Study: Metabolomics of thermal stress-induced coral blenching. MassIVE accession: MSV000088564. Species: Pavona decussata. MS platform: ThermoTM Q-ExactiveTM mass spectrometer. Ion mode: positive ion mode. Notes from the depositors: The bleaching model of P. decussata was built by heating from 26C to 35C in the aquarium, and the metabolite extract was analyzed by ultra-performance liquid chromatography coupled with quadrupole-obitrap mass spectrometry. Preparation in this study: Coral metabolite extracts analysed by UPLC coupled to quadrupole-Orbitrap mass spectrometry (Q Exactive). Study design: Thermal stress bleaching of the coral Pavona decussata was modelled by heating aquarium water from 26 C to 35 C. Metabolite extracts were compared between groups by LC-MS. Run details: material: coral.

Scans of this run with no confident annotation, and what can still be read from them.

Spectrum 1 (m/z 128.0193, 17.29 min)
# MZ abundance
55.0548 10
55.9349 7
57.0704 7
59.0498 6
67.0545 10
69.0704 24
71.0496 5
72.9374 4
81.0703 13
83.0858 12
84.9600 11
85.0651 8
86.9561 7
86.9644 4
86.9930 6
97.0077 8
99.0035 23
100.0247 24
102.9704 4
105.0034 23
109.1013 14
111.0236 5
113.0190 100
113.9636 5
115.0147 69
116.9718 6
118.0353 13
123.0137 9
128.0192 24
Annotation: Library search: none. No formula scored well. Precursor loses CO to 100.0247.

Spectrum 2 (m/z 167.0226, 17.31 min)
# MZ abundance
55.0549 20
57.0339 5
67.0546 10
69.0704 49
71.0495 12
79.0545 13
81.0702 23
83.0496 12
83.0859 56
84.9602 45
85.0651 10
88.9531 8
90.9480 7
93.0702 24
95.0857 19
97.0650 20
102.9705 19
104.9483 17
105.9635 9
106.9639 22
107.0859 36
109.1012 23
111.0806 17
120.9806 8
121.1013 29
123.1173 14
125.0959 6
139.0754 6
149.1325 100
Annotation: Likely inorganic or metal-containing ion. This scan alone may not settle the call. Confidence 0.78.

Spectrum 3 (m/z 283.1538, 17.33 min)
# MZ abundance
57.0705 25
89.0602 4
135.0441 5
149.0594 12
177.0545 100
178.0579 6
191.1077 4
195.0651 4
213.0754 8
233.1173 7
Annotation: Best ion formula, uncertain: C15H23O5+. Much of the strong signal is not assigned to this ion.

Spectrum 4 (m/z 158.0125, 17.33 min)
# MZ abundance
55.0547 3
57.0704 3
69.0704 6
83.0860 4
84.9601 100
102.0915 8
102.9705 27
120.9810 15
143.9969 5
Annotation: Likely calcium adduct ion: CaC4H8NO3+. Confidence 0.67.

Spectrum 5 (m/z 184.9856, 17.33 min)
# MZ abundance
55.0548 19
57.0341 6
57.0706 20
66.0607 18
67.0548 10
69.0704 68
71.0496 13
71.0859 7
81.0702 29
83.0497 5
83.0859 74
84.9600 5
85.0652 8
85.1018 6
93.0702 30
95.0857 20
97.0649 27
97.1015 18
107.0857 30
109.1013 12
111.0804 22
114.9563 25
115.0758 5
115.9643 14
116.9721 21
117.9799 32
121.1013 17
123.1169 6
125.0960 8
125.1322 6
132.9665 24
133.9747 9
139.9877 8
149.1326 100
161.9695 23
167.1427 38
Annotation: Likely inorganic or metal-containing ion. This scan alone may not settle the call. Confidence 0.78.

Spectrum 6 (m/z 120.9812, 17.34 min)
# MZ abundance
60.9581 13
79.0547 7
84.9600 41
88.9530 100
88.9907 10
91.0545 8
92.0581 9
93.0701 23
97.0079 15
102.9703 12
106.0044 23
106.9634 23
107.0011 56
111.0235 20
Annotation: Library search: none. No formula scored well. Precursor loses H2O to 102.9703, 2 H2O to 84.9600.

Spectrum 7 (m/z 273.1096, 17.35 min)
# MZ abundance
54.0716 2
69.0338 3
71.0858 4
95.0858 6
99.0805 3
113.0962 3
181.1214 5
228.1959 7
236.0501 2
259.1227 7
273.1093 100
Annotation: Best ion formula, uncertain: C14H18NaO4+. This ion alone may not settle the call.

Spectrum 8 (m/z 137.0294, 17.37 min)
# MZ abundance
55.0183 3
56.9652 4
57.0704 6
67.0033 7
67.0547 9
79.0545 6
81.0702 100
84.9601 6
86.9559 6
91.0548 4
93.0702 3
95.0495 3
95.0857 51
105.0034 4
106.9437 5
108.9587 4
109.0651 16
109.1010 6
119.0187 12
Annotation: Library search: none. No formula scored well. Precursor loses H2O to 119.0187.

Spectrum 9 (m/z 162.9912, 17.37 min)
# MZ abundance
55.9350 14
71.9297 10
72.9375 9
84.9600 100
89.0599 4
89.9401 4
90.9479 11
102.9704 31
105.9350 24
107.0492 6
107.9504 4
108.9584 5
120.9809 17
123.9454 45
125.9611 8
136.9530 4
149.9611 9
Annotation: Likely inorganic or metal-containing ion. Confidence 0.80.

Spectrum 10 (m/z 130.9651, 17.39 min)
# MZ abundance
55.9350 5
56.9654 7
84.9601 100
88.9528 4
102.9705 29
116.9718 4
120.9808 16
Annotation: Likely inorganic or metal-containing ion. Confidence 0.80.

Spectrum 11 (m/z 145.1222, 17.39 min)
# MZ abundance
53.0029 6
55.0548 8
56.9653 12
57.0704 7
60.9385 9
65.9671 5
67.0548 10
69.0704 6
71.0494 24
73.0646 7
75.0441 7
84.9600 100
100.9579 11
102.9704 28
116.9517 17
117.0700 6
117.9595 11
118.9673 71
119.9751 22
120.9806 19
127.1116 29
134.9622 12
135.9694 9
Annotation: Likely formula C8H16O2 ([M+H]+, ion C8H17O2+). Much of the strong signal is not assigned to this ion.

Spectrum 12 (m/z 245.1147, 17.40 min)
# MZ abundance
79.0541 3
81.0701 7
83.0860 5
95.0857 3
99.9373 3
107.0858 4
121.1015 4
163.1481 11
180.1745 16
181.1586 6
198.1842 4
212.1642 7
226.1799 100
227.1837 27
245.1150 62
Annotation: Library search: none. No formula scored well. Low-mass fragments fit 83.0860 C6H11+, 81.0701 C6H9+.

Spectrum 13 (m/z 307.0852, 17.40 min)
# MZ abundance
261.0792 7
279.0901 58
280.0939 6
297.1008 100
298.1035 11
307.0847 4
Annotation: Likely metal adduct ion. Confidence 0.66.

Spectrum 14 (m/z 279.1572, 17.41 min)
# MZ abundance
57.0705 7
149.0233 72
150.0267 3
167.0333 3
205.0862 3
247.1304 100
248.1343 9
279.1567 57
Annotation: Best ion formula, uncertain: C14H24NaO4+. Confidence 0.66.
Annotated peaks: 57.0705: C4H9+; 247.1304: C13H20NaO3+ (CH4O lost); 279.1567: precursor

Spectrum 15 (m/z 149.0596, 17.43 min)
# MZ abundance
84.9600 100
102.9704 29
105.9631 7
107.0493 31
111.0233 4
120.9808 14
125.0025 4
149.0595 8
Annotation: Ion formula C9H9O2+; adduct and structure open. Much of the strong signal is not assigned to this ion.
